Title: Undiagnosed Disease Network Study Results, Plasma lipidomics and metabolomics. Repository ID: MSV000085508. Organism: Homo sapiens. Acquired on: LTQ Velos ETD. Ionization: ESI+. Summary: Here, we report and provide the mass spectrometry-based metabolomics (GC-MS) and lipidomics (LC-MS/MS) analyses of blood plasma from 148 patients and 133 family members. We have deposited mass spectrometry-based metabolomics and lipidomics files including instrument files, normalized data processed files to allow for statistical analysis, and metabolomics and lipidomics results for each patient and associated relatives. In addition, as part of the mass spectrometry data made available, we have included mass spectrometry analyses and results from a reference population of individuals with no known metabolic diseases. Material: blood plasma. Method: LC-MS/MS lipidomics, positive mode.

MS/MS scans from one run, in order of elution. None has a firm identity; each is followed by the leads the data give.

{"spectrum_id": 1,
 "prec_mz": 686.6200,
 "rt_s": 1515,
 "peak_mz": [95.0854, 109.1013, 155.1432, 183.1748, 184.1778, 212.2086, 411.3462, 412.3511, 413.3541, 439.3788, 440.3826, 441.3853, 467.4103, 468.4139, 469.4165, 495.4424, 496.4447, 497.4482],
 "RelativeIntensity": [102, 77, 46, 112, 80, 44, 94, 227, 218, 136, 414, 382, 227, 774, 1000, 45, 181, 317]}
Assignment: Composition C41H82NO6+; not identified further. The selected precursor is its M+2 isotope peak.

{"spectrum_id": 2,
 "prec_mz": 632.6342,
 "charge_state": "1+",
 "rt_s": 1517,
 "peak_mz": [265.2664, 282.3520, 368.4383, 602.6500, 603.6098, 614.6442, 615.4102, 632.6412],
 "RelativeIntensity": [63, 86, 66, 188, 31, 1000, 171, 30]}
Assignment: Reads as inorganic or metal-containing ion.

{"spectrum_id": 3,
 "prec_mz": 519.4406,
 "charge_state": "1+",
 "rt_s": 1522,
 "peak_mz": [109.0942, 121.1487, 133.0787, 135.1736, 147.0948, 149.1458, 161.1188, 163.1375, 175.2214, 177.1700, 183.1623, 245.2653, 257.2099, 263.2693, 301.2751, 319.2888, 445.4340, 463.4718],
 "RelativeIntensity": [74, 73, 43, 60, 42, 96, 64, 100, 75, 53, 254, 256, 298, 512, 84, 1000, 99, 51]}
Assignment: Composition C33H59O4+; not identified further. This scan alone may not settle the call.

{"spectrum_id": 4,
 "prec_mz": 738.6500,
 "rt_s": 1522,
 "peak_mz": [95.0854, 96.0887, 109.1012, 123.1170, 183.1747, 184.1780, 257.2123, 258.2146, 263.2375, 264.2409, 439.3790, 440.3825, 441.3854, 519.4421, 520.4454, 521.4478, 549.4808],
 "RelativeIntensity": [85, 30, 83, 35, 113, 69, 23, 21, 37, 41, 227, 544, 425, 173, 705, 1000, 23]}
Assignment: Fragments with one fitting formula: 109.1012 C8H13+, 95.0854 C7H11+. No confident formula. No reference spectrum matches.

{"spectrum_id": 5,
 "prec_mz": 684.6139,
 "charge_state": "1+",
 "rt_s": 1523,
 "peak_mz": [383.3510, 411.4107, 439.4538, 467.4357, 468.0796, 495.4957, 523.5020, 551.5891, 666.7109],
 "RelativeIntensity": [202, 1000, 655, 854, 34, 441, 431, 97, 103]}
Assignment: Composition C41H82NO6+; not identified further. This scan alone may not settle the call.

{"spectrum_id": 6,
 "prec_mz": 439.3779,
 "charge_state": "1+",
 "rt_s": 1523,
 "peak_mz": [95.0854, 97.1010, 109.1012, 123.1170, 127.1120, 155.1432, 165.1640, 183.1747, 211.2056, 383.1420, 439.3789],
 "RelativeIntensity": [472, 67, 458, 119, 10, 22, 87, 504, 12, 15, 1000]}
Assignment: Tentative composition C27H51O4+. Class: Glycerolipids.

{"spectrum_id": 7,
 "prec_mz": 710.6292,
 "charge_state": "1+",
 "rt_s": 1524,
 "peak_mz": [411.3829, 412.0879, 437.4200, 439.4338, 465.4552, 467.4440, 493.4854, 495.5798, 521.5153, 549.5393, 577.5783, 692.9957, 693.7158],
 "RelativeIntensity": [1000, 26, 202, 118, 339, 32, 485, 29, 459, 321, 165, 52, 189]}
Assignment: Tentative composition C43H84NO6+. This scan alone may not settle the call.

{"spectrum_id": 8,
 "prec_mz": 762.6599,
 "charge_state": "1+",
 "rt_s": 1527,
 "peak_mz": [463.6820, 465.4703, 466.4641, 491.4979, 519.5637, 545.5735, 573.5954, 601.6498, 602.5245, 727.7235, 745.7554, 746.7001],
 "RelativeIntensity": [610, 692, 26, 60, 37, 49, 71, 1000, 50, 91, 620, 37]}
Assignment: Composition C47H88NO6+; not identified further. This scan alone may not settle the call.

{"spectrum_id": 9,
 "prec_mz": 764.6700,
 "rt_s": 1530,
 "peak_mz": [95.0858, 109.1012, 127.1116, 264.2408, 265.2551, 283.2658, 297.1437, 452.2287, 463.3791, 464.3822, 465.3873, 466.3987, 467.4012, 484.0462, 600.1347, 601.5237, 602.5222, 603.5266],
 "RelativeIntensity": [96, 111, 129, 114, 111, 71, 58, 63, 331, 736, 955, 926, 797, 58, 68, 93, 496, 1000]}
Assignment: Tentative composition C47H88NO6+. The selected precursor is its M+2 isotope peak.

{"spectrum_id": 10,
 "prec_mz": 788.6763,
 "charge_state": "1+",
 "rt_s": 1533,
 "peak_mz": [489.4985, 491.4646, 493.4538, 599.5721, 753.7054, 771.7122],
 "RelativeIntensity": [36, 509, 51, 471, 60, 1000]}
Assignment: Tentative composition C49H90NO6+. This scan alone may not settle the call. Much of the strong signal is not assigned to this ion.

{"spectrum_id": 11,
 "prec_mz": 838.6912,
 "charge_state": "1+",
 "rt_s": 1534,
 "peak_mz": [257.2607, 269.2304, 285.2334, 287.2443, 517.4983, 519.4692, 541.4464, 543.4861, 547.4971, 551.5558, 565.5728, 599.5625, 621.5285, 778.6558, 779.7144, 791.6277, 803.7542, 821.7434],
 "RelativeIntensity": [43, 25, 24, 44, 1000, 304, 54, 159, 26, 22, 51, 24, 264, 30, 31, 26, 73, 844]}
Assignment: Assigned ions: 565.5728 C41H73+, 541.4464 C32H61O6+, 517.4983 C35H65O2+. Tentative composition C53H92NO6+.

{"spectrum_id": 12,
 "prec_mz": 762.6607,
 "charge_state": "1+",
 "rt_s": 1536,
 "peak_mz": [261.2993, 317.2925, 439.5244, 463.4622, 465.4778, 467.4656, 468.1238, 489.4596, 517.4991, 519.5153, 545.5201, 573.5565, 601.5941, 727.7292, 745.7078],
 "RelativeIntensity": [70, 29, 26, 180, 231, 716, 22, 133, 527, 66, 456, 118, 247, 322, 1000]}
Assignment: Composition C47H88NO6+; not identified further. This scan alone may not settle the call.

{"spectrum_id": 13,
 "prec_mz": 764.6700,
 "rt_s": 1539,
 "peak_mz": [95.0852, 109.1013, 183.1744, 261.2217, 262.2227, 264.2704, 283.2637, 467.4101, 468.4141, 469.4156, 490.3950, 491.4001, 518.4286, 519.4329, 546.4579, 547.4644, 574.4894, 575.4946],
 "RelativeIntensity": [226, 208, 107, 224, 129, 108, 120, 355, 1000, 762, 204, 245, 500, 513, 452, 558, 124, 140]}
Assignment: Fragments with one fitting formula: 109.1013 C8H13+, 95.0852 C7H11+. No confident formula. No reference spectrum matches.

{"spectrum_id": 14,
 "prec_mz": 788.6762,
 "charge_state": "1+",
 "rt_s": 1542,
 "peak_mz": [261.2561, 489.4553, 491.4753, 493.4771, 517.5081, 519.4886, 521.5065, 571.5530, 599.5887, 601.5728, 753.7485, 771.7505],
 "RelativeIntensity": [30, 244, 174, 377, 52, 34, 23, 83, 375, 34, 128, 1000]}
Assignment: Tentative composition C49H90NO6+. This scan alone may not settle the call. Much of the strong signal is not assigned to this ion.

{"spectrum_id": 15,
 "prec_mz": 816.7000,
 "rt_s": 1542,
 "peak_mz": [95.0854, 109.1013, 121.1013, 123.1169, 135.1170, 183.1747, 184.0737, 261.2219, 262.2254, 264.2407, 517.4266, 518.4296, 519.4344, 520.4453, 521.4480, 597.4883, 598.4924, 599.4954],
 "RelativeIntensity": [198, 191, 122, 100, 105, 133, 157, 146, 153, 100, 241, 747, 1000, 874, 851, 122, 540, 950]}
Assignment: Fragments with one fitting formula: 135.1170 C10H15+, 123.1169 C9H15+, 121.1013 C9H13+, 109.1013 C8H13+, 95.0854 C7H11+. No confident formula. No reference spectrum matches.

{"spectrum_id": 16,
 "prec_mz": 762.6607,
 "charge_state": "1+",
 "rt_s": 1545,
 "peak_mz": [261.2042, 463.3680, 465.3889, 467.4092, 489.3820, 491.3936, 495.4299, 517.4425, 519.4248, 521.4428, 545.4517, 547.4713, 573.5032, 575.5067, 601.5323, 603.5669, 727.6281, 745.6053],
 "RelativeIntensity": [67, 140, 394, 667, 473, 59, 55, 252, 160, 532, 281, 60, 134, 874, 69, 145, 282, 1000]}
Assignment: Fragment formulas: 727.6281 C47H83O5+, 575.5067 C37H67O4+, 547.4713 C35H63O4+, 467.4092 C29H55O4+. Tentative composition C47H88NO6+.

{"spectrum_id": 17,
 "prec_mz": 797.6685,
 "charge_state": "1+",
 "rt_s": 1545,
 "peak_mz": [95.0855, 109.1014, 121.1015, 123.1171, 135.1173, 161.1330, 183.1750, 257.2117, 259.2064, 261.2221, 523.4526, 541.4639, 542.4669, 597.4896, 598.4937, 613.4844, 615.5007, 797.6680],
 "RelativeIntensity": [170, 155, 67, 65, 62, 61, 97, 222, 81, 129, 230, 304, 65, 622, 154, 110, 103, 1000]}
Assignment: Fragments with one fitting formula: 161.1330 C12H17+, 135.1173 C10H15+, 123.1171 C9H15+, 121.1015 C9H13+, 109.1014 C8H13+, 95.0855 C7H11+. No confident formula. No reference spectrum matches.

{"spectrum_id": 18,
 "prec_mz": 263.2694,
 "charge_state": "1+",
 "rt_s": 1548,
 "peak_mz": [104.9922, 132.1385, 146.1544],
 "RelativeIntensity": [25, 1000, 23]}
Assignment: Tentative composition C14H35N2O2+.

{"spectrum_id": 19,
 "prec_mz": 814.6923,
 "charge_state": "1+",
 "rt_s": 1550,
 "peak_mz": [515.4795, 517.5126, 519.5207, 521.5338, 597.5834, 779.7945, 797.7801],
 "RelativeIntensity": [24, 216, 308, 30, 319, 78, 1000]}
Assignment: Composition C51H92NO6+; not identified further. This scan alone may not settle the call. Much of the strong signal is not assigned to this ion.

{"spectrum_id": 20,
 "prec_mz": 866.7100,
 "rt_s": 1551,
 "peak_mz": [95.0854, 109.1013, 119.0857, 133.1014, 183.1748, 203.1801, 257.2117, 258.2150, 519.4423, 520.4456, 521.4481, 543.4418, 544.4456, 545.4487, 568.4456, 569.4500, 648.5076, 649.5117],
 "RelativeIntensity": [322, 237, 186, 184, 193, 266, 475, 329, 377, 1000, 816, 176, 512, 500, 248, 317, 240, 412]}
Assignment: Fragments with one fitting formula: 133.1014 C10H13+, 119.0857 C9H11+, 109.1013 C8H13+, 95.0854 C7H11+. No confident formula. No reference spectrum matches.

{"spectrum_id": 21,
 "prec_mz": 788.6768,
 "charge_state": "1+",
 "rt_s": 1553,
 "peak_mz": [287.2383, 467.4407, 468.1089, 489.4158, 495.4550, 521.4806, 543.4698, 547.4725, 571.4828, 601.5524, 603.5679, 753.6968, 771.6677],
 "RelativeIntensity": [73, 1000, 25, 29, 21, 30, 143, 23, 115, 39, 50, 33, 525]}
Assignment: Tentative composition C49H90NO6+. Much of the strong signal is not assigned to this ion.

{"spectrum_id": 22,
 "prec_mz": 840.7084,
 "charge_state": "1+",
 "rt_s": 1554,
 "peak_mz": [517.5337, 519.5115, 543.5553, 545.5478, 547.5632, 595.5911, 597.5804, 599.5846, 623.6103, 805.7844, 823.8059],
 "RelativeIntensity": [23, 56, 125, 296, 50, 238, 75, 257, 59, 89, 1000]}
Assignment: Composition C53H94NO6+; not identified further. This scan alone may not settle the call. Much of the strong signal is not assigned to this ion.

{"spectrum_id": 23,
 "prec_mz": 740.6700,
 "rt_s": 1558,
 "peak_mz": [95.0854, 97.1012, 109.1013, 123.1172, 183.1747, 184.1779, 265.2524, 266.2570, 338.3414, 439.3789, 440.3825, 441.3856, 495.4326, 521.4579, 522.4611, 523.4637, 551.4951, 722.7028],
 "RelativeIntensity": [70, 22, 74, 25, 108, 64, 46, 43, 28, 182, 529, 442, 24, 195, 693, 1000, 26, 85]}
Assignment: Tentative composition C45H88NO6+. The selected precursor is its M+2 isotope peak.

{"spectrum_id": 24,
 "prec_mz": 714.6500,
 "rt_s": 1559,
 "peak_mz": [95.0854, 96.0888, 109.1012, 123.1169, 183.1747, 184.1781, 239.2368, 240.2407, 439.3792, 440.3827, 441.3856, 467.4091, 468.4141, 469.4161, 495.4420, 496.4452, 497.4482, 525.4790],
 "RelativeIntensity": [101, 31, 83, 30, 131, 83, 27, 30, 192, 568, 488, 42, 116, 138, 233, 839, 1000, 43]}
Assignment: Tentative composition C43H86NO6+. The selected precursor is its M+2 isotope peak.

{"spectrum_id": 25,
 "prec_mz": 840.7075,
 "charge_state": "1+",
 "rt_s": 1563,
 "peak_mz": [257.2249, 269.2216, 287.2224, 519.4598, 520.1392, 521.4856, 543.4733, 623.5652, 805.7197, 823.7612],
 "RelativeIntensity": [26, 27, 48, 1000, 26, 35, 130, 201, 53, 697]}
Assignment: Tentative composition C53H94NO6+. Class: Glycerolipids.
